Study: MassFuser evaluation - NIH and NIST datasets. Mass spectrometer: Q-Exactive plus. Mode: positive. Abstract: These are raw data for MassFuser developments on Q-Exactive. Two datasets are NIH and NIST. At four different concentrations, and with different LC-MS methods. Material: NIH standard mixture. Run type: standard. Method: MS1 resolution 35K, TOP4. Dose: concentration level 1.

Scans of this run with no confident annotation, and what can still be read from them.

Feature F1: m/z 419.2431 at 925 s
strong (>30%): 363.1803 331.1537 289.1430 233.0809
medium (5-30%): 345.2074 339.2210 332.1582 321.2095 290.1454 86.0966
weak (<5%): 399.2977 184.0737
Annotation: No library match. Formula: undetermined. Neutral losses: C4H8 to 363.1803. Low-mass fragments fit 86.0966 C5H12N+.

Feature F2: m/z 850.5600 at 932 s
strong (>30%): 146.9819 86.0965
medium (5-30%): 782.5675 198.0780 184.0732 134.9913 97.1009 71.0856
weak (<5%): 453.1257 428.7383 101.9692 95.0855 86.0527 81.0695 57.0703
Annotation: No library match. Formula: undetermined. Low-mass fragments fit 97.1009 C7H13+, 86.0965 C5H12N+, 71.0856 C5H11+.

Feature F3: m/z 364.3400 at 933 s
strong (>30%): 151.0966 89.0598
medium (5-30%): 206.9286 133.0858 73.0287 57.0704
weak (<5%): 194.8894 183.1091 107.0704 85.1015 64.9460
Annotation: [M+NH4]+ of C20H42O4; a weak lead is 2-[2-(2-tetradecoxyethoxy)ethoxy]ethanol, CCCCCCCCCCCCCCOCCOCCOCCO or something close to it. Likely class: Organooxygen compounds.
Chance of each structure for C20H42O4 [M+NH4]+: 2-[2-(2-tetradecoxyethoxy)ethoxy]ethanol, CCCCCCCCCCCCCCOCCOCCOCCO: 59% | not listed: 41%
Annotated peaks: 57.0704 = C4H9+ | 73.0287 = C3H5O2+ | 85.1015 = C6H13+ | 151.0966 = C6H15O4+

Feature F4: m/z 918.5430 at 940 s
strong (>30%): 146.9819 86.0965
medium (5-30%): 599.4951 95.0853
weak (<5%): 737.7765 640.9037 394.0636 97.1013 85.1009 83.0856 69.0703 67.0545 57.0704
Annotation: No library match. Formula: undetermined. Low-mass fragments fit 95.0853 C7H11+, 86.0965 C5H12N+.

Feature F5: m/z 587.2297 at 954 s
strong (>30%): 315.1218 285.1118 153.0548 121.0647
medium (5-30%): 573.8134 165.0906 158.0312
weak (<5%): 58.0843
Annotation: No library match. Tentative formulas, best first: C34H35O9+ 0.13. Low-mass fragments fit 153.0548 C8H9O3+, 121.0647 C8H9O+.

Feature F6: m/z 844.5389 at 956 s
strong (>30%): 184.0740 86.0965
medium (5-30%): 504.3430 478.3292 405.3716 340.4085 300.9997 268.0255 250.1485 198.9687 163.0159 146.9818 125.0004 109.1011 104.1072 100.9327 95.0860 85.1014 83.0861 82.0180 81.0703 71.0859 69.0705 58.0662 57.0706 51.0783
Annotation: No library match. Formula: undetermined. Low-mass fragments fit 109.1011 C8H13+, 104.1072 C5H14NO+, 95.0860 C7H11+, 86.0965 C5H12N+, 85.1014 C6H13+, 83.0861 C6H11+, 81.0703 C6H9+, 71.0859 C5H11+, 69.0705 C5H9+, 57.0706 C4H9+.

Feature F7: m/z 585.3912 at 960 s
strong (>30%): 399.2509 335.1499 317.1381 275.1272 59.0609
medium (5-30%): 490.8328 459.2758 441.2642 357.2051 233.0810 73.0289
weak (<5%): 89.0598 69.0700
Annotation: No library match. Tentative formulas, best first: C34H53N2O6+ 0.19. Low-mass fragments fit 73.0289 C3H5O2+, 59.0609 C2H7N2+.

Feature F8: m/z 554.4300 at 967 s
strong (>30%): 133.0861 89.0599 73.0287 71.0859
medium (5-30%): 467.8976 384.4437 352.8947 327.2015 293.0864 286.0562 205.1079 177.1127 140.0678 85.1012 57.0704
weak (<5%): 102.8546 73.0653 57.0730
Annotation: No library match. Formula: undetermined. Low-mass fragments fit 133.0861 C6H13O3+, 89.0599 C4H9O2+, 85.1012 C6H13+, 73.0287 C3H5O2+, 71.0859 C5H11+, 57.0704 C4H9+.

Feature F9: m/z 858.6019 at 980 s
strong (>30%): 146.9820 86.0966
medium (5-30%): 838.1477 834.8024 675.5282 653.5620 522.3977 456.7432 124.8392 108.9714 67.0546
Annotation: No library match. Formula: undetermined. Low-mass fragments fit 86.0966 C5H12N+, 67.0546 C5H7+.

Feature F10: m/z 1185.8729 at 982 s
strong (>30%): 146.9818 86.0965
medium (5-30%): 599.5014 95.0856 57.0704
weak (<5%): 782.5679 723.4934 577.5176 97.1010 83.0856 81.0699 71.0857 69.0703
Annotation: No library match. Formula: undetermined. Low-mass fragments fit 95.0856 C7H11+, 86.0965 C5H12N+, 57.0704 C4H9+.

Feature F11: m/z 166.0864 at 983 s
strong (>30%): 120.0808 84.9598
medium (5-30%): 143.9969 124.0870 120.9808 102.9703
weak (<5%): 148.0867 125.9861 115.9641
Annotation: Ion formula C9H12NO2+; adduct and structure open. Much of the strong signal is not assigned to this ion.

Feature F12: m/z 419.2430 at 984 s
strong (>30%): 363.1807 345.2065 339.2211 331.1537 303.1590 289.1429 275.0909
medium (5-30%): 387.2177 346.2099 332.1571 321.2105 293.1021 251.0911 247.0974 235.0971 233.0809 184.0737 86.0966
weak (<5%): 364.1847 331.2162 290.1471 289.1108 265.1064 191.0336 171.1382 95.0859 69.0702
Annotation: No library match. Formula: undetermined. Neutral losses: CH4O to 387.2177, C4H8 to 363.1807. Low-mass fragments fit 86.0966 C5H12N+.

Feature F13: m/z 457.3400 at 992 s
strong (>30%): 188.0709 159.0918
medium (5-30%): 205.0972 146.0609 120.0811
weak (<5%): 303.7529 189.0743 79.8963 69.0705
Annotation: [M+H]+ of C28H44N2O3; a weak lead is 2-(heptadecanoylamino)-3-(1H-indol-3-yl)propanoic acid, CCCCCCCCCCCCCCCCC(=O)NC(Cc1c[nH]c2ccccc12)C(=O)O or something close to it. The candidate was generated in silico. Likely class: Carboxylic acids and derivatives.
Chance of each structure for C28H44N2O3 [M+H]+: 2-(heptadecanoylamino)-3-(1H-indol-3-yl)propanoic acid, CCCCCCCCCCCCCCCCC(=O)NC(Cc1c[nH]c2ccccc12)C(=O)O (in silico): 82% | not listed: 18%
Annotated peaks: 120.0811 = C8H10N+ | 146.0609 = C9H8NO+ | 159.0918 = C10H11N2+ | 188.0709 = C11H10NO2+ | 205.0972 = C11H13N2O2+

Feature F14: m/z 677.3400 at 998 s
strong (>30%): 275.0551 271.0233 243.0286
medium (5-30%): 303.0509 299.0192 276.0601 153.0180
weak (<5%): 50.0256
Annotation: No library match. Tentative formulas, best first: C32H53O15+ 0.31.

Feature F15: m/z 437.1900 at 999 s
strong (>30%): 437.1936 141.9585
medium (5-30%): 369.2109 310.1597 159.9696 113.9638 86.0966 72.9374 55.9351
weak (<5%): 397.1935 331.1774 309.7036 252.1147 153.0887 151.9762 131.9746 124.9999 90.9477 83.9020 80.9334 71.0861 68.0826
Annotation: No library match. Formula: undetermined. Low-mass fragments fit 86.0966 C5H12N+, 71.0861 C5H11+.

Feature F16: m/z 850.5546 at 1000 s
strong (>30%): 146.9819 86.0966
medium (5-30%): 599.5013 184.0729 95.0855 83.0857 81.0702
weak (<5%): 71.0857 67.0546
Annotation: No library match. Formula: undetermined. Low-mass fragments fit 95.0855 C7H11+, 86.0966 C5H12N+, 83.0857 C6H11+, 81.0702 C6H9+.
